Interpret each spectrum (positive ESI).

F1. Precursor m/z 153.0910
strong (>30%): 95.0496 [C6H7O+ (loss of C3H6O)] 109.0651 [C7H9O+ (loss of C2H4O)] 111.0807 [C7H11O+ (loss of C2H2O)] 113.9639 131.9743
medium (5-30%): 79.0548 [C6H7+ (loss of C3H6O2)] 81.0705 [C6H9+ (loss of C3H4O2)] 90.9482 93.0704 [C7H9+ (loss of C2H4O2)] 97.0652 [C6H9O+ (loss of C3H4O)] 99.0445 [C5H7O2+ (loss of C4H6)] 107.0494 [C7H7O+ (loss of C2H6O)] 107.0859 [C8H11+ (loss of CH2O2)] 111.0444 [C6H7O2+ (loss of C3H6)] 125.0600 [C7H9O2+ (loss of C2H4)] 130.9820 137.0234 153.0910 [C9H13O2+ (precursor)]
ID: Likely formula C9H12O2 ([M+H]+, ion C9H13O2+). Estimated probability 0.70. tR 0.7 min.

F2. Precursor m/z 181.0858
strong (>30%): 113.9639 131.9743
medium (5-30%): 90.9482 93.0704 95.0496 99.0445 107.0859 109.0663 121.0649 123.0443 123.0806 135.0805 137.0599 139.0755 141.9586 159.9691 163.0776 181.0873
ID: Tentative composition C10H13O3+. Much of the strong signal is not assigned to this ion. tR 0.7 min.

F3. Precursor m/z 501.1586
strong (>30%): 501.1577 [C20H30NaO13+ (precursor)]
medium (5-30%): 317.0838 [C11H18NaO9+]
weak (<5%): 185.0438 206.0552 [C9H11NaO4+•] 207.0653 [C11H11O4+] 229.0696 318.0935 369.1215
ID: [M+Na]+ of C20H30O13; a weak lead is COc1cc(OC)c(OC2OC(COC3OCC(O)(CO)C3O)C(O)C(O)C2O)c(OC)c1 or something close to it. Estimated probability 0.51. tR 0.7 min.

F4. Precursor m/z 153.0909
strong (>30%): 95.0496 [C6H7O+ (loss of C3H6O)] 113.9639
medium (5-30%): 79.0548 [C6H7+ (loss of C3H6O2)] 81.0704 [C6H9+ (loss of C3H4O2)] 90.9481 93.0703 [C7H9+ (loss of C2H4O2)] 96.0529 97.0652 [C6H9O+ (loss of C3H4O)] 99.0444 [C5H7O2+ (loss of C4H6)] 107.0495 [C7H7O+ (loss of C2H6O)] 109.0651 [C7H9O+ (loss of C2H4O)] 111.0444 [C6H7O2+ (loss of C3H6)] 111.0807 [C7H11O+ (loss of C2H2O)] 125.0598 [C7H9O2+ (loss of C2H4)] 130.9820 131.9742 137.0234 153.0908 [C9H13O2+ (precursor)]
ID: Likely formula C9H12O2 ([M+H]+, ion C9H13O2+). Estimated probability 0.70. tR 0.6 min.

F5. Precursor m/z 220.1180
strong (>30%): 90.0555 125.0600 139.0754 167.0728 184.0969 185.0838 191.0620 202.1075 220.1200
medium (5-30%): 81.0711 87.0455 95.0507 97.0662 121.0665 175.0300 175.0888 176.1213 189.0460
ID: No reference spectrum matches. No confident formula. Mass differences fit H2O to 202.1075, 2 H2O to 184.0969. Low-mass fragments fit 90.0555 C3H8NO2+. tR 0.7 min.

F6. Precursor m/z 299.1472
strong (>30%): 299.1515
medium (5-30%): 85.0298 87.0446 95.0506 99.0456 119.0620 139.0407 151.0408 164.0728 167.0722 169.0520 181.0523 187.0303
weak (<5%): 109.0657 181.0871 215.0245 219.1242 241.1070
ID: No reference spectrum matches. No confident formula. Low-mass fragments fit 87.0446 C4H7O2+. tR 0.7 min.

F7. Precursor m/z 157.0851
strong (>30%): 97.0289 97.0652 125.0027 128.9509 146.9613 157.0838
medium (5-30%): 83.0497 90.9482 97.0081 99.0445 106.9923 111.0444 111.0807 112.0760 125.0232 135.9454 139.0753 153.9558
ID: Tentative composition C8H13O3+. This scan alone may not settle the call. tR 0.6 min.

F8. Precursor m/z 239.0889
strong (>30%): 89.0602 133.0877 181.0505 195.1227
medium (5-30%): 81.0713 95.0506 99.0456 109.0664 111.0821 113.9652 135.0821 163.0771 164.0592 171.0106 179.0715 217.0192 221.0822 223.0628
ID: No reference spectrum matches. No confident formula. Low-mass fragments fit 89.0602 C4H9O2+. Possible markers: 89.0602 (polyethylene glycol unit). tR 0.7 min.

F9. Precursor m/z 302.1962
strong (>30%): 102.0917 [C5H12NO+] 302.1959 [C15H28NO5+ (precursor)]
medium (5-30%): 81.0704 [C6H9+] 103.0949 123.1170 [C9H15+]
weak (<5%): 84.0814 124.1203 128.1071 151.0390
ID: Tentatively CC1(C)CC(OC(=O)CCC(=O)O)CC(C)(C)N1CCO (C15H27NO5, [M+H]+). Estimated probability 0.66. tR 0.7 min.
Possible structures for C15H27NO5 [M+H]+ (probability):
CC1(C)CC(OC(=O)CCC(=O)O)CC(C)(C)N1CCO (66%)
CC1(C)CC(O)CC(C)(C)N1CCOC(=O)CCC(=O)O (5%)
CCON1C(C)(C)CC(OC(=O)CCC(=O)O)CC1(C)C (4%)
CC(O)N1C(C)(C)CC(OC(=O)CCC(=O)O)CC1(C)C (3%)
other (22%)

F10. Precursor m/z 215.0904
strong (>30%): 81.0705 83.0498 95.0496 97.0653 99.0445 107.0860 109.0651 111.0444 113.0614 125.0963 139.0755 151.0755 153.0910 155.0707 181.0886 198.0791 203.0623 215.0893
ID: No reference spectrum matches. No confident formula. Mass differences fit CH2O2 + H2O to 151.0755. Low-mass fragments fit 155.0707 C8H11O3+, 111.0444 C6H7O2+, 109.0651 C7H9O+, 107.0860 C8H11+, 99.0445 C5H7O2+, 97.0653 C6H9O+, 95.0496 C6H7O+, 83.0498 C5H7O+, 81.0705 C6H9+. tR 0.7 min.

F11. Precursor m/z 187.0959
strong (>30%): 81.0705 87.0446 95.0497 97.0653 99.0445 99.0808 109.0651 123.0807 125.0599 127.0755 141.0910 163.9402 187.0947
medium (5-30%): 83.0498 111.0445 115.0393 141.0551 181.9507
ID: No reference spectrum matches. No confident formula. Mass differences fit CH2O2 to 141.0910, C2H6O to 141.0551, C2H4O2 to 127.0755. Low-mass fragments fit 141.0910 C8H13O2+, 141.0551 C7H9O3+, 127.0755 C7H11O2+, 125.0599 C7H9O2+, 115.0393 C5H7O3+, 111.0445 C6H7O2+, 109.0651 C7H9O+, 99.0808 C6H11O+, 99.0445 C5H7O2+, 97.0653 C6H9O+, 95.0497 C6H7O+, 87.0446 C4H7O2+, 83.0498 C5H7O+, 81.0705 C6H9+. tR 0.6 min.

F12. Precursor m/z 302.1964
strong (>30%): 202.1073 [C9H16NO4+] 302.1958 [C15H28NO5+ (precursor)]
medium (5-30%): 102.0917 [C5H12NO+] 145.0495 [C6H9O4+] 151.0390 [C8H7O3+] 162.0761 [C6H12NO4+] 203.0527 203.1106
weak (<5%): 81.0712 84.0820 85.0654 [C5H9O+] 86.0970 [C5H12N+] 99.0457 123.0444 [C7H7O2+] 123.1170 [C9H15+] 139.0407 141.0546 147.0461
ID: Tentative composition C15H28NO5+. Estimated probability 0.56. tR 0.7 min.
Possible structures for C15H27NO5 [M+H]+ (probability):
CC1(C)CC(O)CC(C)(C)N1CCOC(=O)CCC(=O)O (22%)
CC1(C)CC(O)CC(C)(C)N1CCOC(=O)CCOC=O (8%)
other (70%)

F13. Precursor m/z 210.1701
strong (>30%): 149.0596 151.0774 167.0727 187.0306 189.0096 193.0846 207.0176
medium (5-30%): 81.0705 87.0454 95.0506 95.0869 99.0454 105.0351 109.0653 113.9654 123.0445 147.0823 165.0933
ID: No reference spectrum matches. No confident formula. tR 0.7 min.

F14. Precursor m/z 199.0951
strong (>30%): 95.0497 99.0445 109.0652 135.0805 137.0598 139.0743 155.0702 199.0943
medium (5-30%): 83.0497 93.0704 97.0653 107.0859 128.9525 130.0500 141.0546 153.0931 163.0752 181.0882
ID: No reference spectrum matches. No confident formula. Mass differences fit 2 H2O to 163.0752, C2H4O2 to 139.0743. Low-mass fragments fit 155.0702 C8H11O3+, 141.0546 C7H9O3+, 130.0500 C5H8NO3+, 109.0652 C7H9O+, 107.0859 C8H11+, 99.0445 C5H7O2+, 97.0653 C6H9O+, 95.0497 C6H7O+, 93.0704 C7H9+, 83.0497 C5H7O+. tR 0.6 min.

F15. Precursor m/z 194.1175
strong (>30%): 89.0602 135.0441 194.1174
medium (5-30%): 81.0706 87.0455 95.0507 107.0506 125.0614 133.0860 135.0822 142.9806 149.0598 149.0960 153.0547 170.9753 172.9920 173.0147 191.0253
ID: Composition C11H16NO2+; not identified further. tR 0.8 min.

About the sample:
Listed for the study as a whole: Homo sapiens, environmental samples
Acquired on: Orbitrap (Q-Exactive)
Preparation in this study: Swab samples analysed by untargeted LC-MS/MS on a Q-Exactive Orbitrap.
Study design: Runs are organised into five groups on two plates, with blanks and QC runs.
Material: swab
